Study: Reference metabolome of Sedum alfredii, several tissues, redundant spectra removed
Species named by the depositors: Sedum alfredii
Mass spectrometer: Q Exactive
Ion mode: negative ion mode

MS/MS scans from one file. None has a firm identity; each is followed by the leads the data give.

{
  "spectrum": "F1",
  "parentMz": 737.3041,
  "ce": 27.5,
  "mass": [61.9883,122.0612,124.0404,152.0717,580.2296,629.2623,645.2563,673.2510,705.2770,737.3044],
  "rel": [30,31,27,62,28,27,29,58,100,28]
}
By mass alone: 152.0717 C8H10NO2-, 124.0404 C6H6NO2-, 122.0612 C7H8NO-.

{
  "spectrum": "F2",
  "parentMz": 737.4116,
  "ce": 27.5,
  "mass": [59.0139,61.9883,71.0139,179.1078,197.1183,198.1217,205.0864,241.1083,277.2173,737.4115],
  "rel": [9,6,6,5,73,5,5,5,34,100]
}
C39H61O13-; most likely C39H62O13 as [M-H]-. No structure assigned.
Annotated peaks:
  m/z 737.4115 C39H61O13- (precursor)
  m/z 277.2173 C18H29O2-
  m/z 241.1083 C12H17O5-
  m/z 197.1183 C11H17O3-
  m/z 179.1078 C11H15O2-
  m/z 71.0139 C3H3O2-
  m/z 59.0139 C2H3O2-

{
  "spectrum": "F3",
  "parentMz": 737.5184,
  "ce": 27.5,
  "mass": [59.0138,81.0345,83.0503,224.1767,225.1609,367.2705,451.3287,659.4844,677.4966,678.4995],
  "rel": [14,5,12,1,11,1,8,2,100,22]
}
By mass alone: 83.0503 C5H7O-, 59.0138 C2H3O2-.

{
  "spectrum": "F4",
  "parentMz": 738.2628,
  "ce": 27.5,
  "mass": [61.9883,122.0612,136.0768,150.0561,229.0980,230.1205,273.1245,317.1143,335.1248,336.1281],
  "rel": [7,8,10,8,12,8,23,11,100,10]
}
By mass alone: 150.0561 C8H8NO2-, 136.0768 C8H10NO-, 122.0612 C7H8NO-.

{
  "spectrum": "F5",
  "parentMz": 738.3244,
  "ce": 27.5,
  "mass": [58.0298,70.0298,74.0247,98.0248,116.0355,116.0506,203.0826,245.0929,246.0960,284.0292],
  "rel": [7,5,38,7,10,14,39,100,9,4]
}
By mass alone: 116.0506 C8H6N-, 116.0355 C4H6NO3-, 98.0248 C4H4NO2-, 74.0247 C2H4NO2-, 70.0298 C3H4NO-, 58.0298 C2H4NO-. Possible markers: 74.0247 (glycinate).

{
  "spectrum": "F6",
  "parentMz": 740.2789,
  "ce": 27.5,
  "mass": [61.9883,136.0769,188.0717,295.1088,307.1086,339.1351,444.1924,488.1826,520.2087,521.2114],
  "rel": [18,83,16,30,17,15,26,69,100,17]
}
By mass alone: 136.0769 C8H10NO-.

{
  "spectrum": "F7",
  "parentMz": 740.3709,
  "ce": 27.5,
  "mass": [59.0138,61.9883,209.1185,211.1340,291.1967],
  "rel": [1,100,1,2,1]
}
Candidate ion formulas, none certain: C33H58NO17- 0.87.

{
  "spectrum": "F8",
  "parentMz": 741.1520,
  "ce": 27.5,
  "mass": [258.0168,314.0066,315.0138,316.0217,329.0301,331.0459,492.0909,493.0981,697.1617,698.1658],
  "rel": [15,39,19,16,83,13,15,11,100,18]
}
C31H33O21-; most likely C31H34O21 as [M-H]-. No structure assigned.

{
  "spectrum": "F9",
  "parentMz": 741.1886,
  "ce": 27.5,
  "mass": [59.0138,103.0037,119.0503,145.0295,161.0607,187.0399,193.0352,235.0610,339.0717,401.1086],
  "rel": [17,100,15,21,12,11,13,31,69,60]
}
Best ion formula, uncertain: C32H37O20-.
Annotated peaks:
  m/z 235.0610 C12H11O5-
  m/z 193.0352 C6H9O7-
  m/z 187.0399 C11H7O3-
  m/z 161.0607 C10H9O2-
  m/z 145.0295 C9H5O2-
  m/z 119.0503 C8H7O-
  m/z 103.0037 C3H3O4-
  m/z 59.0138 C2H3O2-

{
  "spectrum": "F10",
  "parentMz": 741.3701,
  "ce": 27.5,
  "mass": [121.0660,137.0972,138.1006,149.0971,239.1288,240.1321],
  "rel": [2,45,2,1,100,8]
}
Best ion formula, uncertain: C37H57O15-.
Annotated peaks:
  m/z 239.1288 C13H19O4-
  m/z 137.0972 C9H13O-

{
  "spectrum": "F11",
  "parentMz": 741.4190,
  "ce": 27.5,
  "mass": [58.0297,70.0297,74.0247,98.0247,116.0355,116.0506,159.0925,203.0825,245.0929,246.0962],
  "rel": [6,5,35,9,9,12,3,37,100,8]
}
By mass alone: 116.0506 C8H6N-, 116.0355 C4H6NO3-, 98.0247 C4H4NO2-, 74.0247 C2H4NO2-, 70.0297 C3H4NO-, 58.0297 C2H4NO-. Possible markers: 74.0247 (glycinate).

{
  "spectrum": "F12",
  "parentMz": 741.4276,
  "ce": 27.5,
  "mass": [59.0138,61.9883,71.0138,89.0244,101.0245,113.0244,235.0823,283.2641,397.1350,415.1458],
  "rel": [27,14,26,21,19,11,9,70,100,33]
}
By mass alone: 113.0244 C5H5O3-, 101.0245 C4H5O3-, 89.0244 C3H5O3-, 71.0138 C3H3O2-, 59.0138 C2H3O2-. Possible markers: 89.0244 (lactate).

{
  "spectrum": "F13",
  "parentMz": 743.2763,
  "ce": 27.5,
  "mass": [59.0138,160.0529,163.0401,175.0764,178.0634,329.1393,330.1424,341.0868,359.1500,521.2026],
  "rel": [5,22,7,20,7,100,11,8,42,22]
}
Ion formula C34H47O18-; adduct and structure open.

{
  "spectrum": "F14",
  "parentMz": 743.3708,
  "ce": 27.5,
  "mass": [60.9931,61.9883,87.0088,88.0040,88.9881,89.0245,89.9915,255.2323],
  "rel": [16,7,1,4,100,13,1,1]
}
By mass alone: 89.0245 C3H5O3-. Candidate ion formulas, none certain: C46H51N2O7- 0.38.

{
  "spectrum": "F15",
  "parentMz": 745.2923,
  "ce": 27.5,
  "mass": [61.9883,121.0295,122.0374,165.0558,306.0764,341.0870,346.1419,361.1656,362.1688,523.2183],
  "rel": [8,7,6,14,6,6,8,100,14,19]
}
C34H49O18-; most likely C32H46O16 as [M+CH3COO]-. No structure assigned.

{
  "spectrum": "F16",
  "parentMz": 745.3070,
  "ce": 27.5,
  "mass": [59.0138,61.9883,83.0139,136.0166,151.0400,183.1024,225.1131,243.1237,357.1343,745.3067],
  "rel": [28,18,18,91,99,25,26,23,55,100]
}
By mass alone: 151.0400 C8H7O3-, 83.0139 C4H3O2-, 59.0138 C2H3O2-.

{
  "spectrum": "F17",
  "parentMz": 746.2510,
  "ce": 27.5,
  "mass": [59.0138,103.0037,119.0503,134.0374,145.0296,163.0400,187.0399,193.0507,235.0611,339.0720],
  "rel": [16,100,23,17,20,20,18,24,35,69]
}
By mass alone: 103.0037 C3H3O4-, 59.0138 C2H3O2-.

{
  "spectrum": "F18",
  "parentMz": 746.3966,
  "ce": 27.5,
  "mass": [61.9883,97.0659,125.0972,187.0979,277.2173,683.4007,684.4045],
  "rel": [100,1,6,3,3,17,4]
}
By mass alone: 125.0972 C8H13O-. Candidate ion formulas, none certain: C40H62NO8P2- 0.35.

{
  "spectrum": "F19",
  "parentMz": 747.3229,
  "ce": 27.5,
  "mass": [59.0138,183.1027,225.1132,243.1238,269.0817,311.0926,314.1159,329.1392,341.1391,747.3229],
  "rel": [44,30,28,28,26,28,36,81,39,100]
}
By mass alone: 59.0138 C2H3O2-.

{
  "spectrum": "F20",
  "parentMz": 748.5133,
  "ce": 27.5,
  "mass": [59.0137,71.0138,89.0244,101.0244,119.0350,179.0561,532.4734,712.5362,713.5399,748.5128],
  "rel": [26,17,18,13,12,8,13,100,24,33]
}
Ion formula C40H75ClNO9-; adduct and structure open.

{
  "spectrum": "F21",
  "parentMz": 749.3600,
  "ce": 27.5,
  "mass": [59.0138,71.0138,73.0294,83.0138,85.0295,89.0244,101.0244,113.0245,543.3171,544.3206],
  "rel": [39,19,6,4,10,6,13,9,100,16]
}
Best ion formula, uncertain: C35H57O17-.

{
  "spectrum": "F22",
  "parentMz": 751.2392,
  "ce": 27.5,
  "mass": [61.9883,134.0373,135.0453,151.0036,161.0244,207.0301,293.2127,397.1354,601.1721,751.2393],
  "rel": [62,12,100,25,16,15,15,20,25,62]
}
Best ion formula, uncertain: C42H39O13-.
Annotated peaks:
  m/z 751.2393 C42H39O13- (precursor)
  m/z 601.1721 C33H29O11- (C9H10O2 lost)
  m/z 397.1354 C15H25O12-
  m/z 207.0301 C10H7O5-
  m/z 161.0244 C9H5O3-
  m/z 135.0453 C8H7O2-
  m/z 134.0373 C8H6O2-•

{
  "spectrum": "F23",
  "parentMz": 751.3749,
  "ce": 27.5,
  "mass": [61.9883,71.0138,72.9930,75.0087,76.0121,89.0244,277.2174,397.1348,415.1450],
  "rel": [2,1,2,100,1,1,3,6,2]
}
By mass alone: 75.0087 C2H3O3-. Candidate ion formulas, none certain: C48H51N2O6- 0.23.

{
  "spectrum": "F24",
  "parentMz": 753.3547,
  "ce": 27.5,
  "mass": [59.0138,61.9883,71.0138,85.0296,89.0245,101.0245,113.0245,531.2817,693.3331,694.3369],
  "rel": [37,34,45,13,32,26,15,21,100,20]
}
Best ion formula, uncertain: C34H57O18-.
Annotated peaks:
  m/z 531.2817 C26H43O11-
  m/z 113.0245 C5H5O3-
  m/z 101.0245 C4H5O3-
  m/z 89.0245 C3H5O3-
  m/z 85.0296 C4H5O2-
  m/z 71.0138 C3H3O2-
  m/z 59.0138 C2H3O2-

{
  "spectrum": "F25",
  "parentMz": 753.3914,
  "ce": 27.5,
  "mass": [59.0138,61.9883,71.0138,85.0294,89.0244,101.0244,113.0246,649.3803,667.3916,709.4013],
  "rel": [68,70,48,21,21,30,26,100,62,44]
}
Ion formula C35H61O17-; adduct and structure open.
Annotated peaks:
  m/z 667.3916 C32H59O14- (C3H2O3 lost)
  m/z 113.0246 C5H5O3-
  m/z 101.0244 C4H5O3-
  m/z 89.0244 C3H5O3-
  m/z 85.0294 C4H5O2-
  m/z 71.0138 C3H3O2-
  m/z 59.0138 C2H3O2-

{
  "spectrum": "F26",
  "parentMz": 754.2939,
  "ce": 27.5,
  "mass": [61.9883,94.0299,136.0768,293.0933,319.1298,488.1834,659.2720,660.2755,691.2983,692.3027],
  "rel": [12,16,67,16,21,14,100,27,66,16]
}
By mass alone: 136.0768 C8H10NO-, 94.0299 C5H4NO-.

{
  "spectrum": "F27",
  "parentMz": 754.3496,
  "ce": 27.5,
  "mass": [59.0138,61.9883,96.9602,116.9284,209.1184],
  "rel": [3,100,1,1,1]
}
Candidate ion formulas, none certain: C33H56NO18- 0.76; C46H48N3O7- 0.11.

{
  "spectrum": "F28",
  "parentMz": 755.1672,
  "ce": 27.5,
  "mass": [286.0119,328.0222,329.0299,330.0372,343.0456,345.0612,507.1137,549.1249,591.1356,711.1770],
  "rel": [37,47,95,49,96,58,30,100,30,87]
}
C32H35O21-; most likely C32H36O21 as [M-H]-. No structure assigned.

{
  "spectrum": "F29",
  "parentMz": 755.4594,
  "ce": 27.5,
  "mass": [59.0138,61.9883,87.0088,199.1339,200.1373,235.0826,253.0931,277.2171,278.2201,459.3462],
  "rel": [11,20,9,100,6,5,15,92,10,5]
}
By mass alone: 87.0088 C3H3O3-, 59.0138 C2H3O2-.

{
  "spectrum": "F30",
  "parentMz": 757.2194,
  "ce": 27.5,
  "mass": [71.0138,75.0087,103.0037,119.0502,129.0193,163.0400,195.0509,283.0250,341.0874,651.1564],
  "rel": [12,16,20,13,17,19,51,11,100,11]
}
Best ion formula, uncertain: C33H41O20-.
Annotated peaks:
  m/z 195.0509 C6H11O7-
  m/z 163.0400 C9H7O3-
  m/z 129.0193 C5H5O4-
  m/z 119.0502 C8H7O-
  m/z 103.0037 C3H3O4-
  m/z 75.0087 C2H3O3-
  m/z 71.0138 C3H3O2-

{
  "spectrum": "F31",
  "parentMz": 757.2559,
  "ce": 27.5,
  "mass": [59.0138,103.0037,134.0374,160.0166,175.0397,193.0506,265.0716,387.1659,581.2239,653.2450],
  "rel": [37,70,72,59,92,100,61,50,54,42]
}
C34H45O19-; most likely C34H46O19 as [M-H]-. No structure assigned.
Annotated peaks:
  m/z 581.2239 C28H37O13- (C6H8O6 lost)
  m/z 193.0506 C10H9O4-
  m/z 175.0397 C10H7O3-
  m/z 134.0374 C8H6O2-•
  m/z 103.0037 C3H3O4-
  m/z 59.0138 C2H3O2-

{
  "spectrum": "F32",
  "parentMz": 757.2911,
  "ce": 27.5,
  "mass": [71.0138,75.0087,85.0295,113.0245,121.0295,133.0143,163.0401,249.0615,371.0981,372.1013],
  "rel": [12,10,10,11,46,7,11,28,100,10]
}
Best ion formula, uncertain: C35H49O18-.
Annotated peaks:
  m/z 249.0615 C9H13O8-
  m/z 163.0401 C9H7O3-
  m/z 133.0143 C4H5O5-
  m/z 121.0295 C7H5O2-
  m/z 113.0245 C5H5O3-
  m/z 85.0295 C4H5O2-
  m/z 75.0087 C2H3O3-
  m/z 71.0138 C3H3O2-

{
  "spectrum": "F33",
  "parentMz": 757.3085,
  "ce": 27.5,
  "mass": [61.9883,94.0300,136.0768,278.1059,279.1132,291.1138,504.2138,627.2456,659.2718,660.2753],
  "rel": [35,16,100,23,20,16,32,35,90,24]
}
By mass alone: 136.0768 C8H10NO-, 94.0300 C5H4NO-.

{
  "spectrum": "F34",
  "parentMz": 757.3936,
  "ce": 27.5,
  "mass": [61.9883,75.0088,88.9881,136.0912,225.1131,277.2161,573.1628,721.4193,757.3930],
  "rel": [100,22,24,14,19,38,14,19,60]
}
Losses from the precursor: HCl to 721.4193. By mass alone: 75.0088 C2H3O3-.
